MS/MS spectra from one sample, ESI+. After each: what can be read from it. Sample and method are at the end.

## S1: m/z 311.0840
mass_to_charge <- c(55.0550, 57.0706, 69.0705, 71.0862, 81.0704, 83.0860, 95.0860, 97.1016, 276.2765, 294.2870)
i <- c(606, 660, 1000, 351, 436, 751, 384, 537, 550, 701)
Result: Small ions: 97.1016 C7H13+, 95.0860 C7H11+, 83.0860 C6H11+, 81.0704 C6H9+, 71.0862 C5H11+, 69.0705 C5H9+, 57.0706 C4H9+, 55.0550 C4H7+. RT = 8.6 min

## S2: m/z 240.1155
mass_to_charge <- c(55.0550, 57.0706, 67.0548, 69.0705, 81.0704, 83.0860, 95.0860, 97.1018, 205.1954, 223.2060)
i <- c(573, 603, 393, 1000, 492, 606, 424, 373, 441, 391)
assignment <- c("C4H7+ (loss of C9H12ClNO)", "C4H9+ (loss of C9H10ClNO)", "C5H7+ (loss of C8H12ClNO)", "C5H9+ (loss of C8H10ClNO)", "C6H9+ (loss of C7H10ClNO)", "C6H11+ (loss of C7H8ClNO)", "C7H11+ (loss of C6H8ClNO)", "C7H13+ (loss of C6H6ClNO)", NA, NA)
Result: Ion formula probably C13H19ClNO+. (p = 0.53). RT = 8.6 min

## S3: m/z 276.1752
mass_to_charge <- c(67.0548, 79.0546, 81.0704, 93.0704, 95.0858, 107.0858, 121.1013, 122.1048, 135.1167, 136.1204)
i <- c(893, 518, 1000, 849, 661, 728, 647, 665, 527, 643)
assignment <- c("C5H7+", "C6H7+ (loss of C14H15N)", "C6H9+ (loss of C14H13N)", "C7H9+ (loss of C13H13N)", "C7H11+ (loss of C13H11N)", "C8H11+ (loss of C12H11N)", NA, NA, "C10H15+ (loss of C10H7N)", NA)
Result: Ion formula C20H22N+; adduct and structure open. This scan alone may not settle the call. (p = 0.95). RT = 8.6 min

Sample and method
Source given for the study: chemicals
Acquired on: Q Exactive Plus
Time: 10080 min
Setting: Metal surface
Dose: 1 uM
Material: phenylacetyl L-glutamine
Dataset: Swabbing Project Massive Documents data
